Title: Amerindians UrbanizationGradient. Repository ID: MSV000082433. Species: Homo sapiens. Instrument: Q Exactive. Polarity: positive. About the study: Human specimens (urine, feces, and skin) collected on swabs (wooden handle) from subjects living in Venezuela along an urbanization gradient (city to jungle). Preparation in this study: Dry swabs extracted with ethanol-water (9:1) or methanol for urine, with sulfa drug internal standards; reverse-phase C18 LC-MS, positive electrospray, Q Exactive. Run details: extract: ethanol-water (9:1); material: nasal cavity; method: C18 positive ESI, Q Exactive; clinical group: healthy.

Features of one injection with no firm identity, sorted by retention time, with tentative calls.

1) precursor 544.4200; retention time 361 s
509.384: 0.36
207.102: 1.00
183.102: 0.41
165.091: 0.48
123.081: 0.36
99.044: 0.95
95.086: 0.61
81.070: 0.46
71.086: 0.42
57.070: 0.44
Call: C30H58NO7+; most likely C30H54O7 as [M+NH4]+. No structure assigned. Confidence 0.85.
Peak formulas, by exact mass: 57.070 C4H9+; 71.086 C5H11+; 81.070 C6H9+; 95.086 C7H11+; 99.044 C5H7O2+; 165.091 C10H13O2+; 183.102 C10H15O3+; 207.102 C12H15O3+; 509.384 C30H53O6+ (H2O + NH3 lost)

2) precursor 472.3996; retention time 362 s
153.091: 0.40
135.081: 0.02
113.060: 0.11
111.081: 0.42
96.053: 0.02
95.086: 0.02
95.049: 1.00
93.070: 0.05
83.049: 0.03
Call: C27H54NO5+; most likely C27H50O5 as [M+NH4]+. No structure assigned. This scan alone may not settle the call. Confidence 0.73.
Peak formulas, by exact mass: 93.070 C7H9+; 95.049 C6H7O+; 111.081 C7H11O+; 113.060 C6H9O2+; 153.091 C9H13O2+

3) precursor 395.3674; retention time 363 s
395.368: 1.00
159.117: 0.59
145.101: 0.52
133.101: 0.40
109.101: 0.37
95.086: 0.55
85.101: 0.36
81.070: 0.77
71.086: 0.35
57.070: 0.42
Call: C29H47+; most likely C29H50O2 as [M+H-2H2O]+. No structure assigned. Class: Steroids and steroid derivatives. Confidence 0.86.
Peak formulas, by exact mass: 57.070 C4H9+; 71.086 C5H11+; 81.070 C6H9+; 85.101 C6H13+; 95.086 C7H11+; 109.101 C8H13+; 145.101 C11H13+; 159.117 C12H15+; 395.368 C29H47+ precursor

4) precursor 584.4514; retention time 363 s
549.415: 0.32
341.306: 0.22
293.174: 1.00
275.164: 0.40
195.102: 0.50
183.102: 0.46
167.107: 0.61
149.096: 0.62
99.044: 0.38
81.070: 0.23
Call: Ion formula probably C33H62NO7+. Confidence 0.58.
Peak formulas, by exact mass: 81.070 C6H9+; 99.044 C5H7O2+; 149.096 C10H13O+; 167.107 C10H15O2+; 183.102 C10H15O3+; 195.102 C11H15O3+; 275.164 C17H23O3+; 293.174 C17H25O4+; 341.306 C21H41O3+; 549.415 C33H57O6+ (H2O + NH3 lost)

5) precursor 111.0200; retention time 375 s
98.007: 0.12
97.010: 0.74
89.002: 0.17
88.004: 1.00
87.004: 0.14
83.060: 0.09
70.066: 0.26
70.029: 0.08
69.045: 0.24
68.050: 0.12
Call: Unknown.

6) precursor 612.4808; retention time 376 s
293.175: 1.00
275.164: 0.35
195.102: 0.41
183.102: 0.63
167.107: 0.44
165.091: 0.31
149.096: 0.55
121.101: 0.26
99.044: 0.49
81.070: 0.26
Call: Ion formula probably C35H66NO7+. Confidence 0.58.
Peak formulas, by exact mass: 81.070 C6H9+; 99.044 C5H7O2+; 149.096 C10H13O+; 165.091 C10H13O2+; 167.107 C10H15O2+; 183.102 C10H15O3+; 195.102 C11H15O3+; 275.164 C17H23O3+; 293.175 C17H25O4+

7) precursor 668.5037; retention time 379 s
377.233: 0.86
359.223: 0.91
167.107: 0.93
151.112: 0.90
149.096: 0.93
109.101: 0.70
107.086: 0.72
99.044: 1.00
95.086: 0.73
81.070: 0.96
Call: Ion formula probably C36H71NNaO8+. This ion alone may not settle the call. Confidence 0.67.
Peak formulas, by exact mass: 81.070 C6H9+; 95.086 C7H11+; 99.044 C5H7O2+; 107.086 C8H11+; 109.101 C8H13+; 149.096 C10H13O+; 151.112 C10H15O+; 167.107 C10H15O2+; 359.223 C22H31O4+

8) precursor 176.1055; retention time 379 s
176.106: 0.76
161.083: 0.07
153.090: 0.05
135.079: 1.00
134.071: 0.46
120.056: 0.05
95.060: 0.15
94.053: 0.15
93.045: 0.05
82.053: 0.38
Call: No annotation.
